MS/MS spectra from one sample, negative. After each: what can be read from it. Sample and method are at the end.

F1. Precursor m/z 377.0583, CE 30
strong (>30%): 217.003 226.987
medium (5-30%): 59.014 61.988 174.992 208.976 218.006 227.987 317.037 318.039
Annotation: Mass differences fit C2H4O2 to 317.037. By mass alone: 59.014 C2H3O2-. Formula: undetermined. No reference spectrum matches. RT = 526 s

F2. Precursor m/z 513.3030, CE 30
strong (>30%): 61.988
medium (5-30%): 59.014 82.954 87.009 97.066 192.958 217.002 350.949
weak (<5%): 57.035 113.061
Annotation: By mass alone: 97.066 C6H9O-, 87.009 C3H3O3-, 59.014 C2H3O2-. Formula candidates: C22H45N2O11- 0.32. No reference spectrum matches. RT = 818 s

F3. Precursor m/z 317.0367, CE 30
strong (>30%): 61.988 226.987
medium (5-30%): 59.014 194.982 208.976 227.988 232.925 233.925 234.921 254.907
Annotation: Reads as inorganic or metal-containing ion. (p = 0.80). RT = 258 s

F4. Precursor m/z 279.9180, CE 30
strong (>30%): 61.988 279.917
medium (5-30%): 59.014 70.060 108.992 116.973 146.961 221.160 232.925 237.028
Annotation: Tentative composition C2F6NO4S2-. (p = 0.66) The spectrum may be mixed. RT = 332 s

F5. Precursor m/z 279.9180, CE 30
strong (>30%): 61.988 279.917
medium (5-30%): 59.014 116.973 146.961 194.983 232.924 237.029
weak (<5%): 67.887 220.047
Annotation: Tentative composition C2F6NO4S2-. (p = 0.66). RT = 418 s

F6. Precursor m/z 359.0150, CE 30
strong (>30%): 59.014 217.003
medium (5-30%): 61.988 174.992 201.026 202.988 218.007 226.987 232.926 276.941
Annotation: By mass alone: 59.014 C2H3O2-. Formula: undetermined. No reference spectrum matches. RT = 591 s

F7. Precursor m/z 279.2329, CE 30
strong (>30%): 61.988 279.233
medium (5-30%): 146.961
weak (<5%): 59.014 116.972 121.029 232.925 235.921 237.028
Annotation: The ion is C18H31O2-. RT = 422 s

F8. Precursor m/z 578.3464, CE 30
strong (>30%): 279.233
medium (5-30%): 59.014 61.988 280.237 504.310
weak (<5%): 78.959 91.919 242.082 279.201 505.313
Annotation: Tentative composition C28H53NO9P-. (p = 0.90). RT = 306 s.
Peaks:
  504.310 C25H47NO7P- (C3H6O2 lost)
  279.233 C18H31O2-
  59.014 C2H3O2-

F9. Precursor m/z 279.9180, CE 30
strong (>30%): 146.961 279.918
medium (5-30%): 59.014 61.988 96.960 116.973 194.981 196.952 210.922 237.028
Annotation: The ion is C2F6NO4S2-. RT = 814 s

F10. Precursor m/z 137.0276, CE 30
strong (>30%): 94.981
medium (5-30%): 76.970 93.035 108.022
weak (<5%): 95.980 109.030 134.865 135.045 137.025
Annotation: Mass differences fit C3H6 to 94.981. Formula candidates: C4H9O3S- 0.53. Top candidate: [M-H]- of C4H10O3S. If C4H9O3S-: fragments: 94.981 CH3O3S-, 76.970 CHO2S-. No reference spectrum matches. The spectrum may be mixed. RT = 393 s

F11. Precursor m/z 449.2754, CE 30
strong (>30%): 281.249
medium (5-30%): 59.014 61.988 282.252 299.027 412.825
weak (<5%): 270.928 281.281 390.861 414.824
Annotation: By mass alone: 59.014 C2H3O2-. Formula candidates: C22H41O9- 0.25. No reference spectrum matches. RT = 270 s

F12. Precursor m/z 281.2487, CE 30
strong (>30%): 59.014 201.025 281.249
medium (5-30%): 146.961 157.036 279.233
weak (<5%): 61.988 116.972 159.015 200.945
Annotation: C18H33O2-; most likely C18H34O2 as [M-H]-. No structure assigned. RT = 559 s

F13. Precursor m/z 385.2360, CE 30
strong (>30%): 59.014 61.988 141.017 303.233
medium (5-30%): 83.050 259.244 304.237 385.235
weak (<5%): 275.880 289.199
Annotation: By mass alone: 83.050 C5H7O-, 59.014 C2H3O2-. Formula: undetermined. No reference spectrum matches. RT = 161 s

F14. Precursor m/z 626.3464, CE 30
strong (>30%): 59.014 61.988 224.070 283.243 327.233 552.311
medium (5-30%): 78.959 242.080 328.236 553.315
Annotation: Tentative composition C32H53NO9P-. (p = 0.77). RT = 293 s.
Peaks:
  327.233 C22H31O2-
  283.243 C21H31-
  242.080 C7H17NO6P-
  224.070 C7H15NO5P-
  78.959 O3P-
  59.014 C2H3O2-

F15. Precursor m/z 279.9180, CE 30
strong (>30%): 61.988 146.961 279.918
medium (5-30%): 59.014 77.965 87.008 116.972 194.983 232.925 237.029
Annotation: Tentative composition C2F6NO4S2-. (p = 0.66) The spectrum may be mixed. RT = 228 s

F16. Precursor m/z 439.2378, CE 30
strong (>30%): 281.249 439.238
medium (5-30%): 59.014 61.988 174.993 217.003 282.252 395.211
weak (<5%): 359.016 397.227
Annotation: Mass differences fit C2H2O to 397.227. By mass alone: 59.014 C2H3O2-. Formula: undetermined. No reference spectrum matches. RT = 265 s

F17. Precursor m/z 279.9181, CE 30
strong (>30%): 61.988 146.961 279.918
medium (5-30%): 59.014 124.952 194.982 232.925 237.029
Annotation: Tentative composition C2F6NO4S2-. (p = 0.66) The spectrum may be mixed. RT = 207 s

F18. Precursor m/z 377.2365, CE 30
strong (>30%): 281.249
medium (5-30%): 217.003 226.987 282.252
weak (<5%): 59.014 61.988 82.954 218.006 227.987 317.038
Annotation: Formula candidates: C19H37O5S- 0.16. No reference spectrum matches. RT = 273 s

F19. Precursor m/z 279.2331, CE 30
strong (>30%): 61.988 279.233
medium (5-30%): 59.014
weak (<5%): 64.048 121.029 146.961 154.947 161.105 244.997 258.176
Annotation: The ion is C18H31O2-. Much of the strong signal is not assigned to this ion. RT = 837 s

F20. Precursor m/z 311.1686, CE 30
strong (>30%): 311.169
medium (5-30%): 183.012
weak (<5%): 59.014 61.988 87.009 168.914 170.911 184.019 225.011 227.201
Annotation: The ion is C17H27O3S-. RT = 794 s

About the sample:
Species: Homo sapiens
Acquired on: Thermo Q Exactive Orbitrap
Preparation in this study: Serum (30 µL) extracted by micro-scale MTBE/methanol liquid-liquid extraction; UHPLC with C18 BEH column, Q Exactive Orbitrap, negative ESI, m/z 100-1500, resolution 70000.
Clinical group: treatment-resistant depression
Treatment: ayahuasca
Material: blood serum
Sample metadata: chromatography: Reversed phase; ACQUITY UPLC BEH C18 (50 x 2.1 mm, 1.7 µm); sample source: Blood serum
Title: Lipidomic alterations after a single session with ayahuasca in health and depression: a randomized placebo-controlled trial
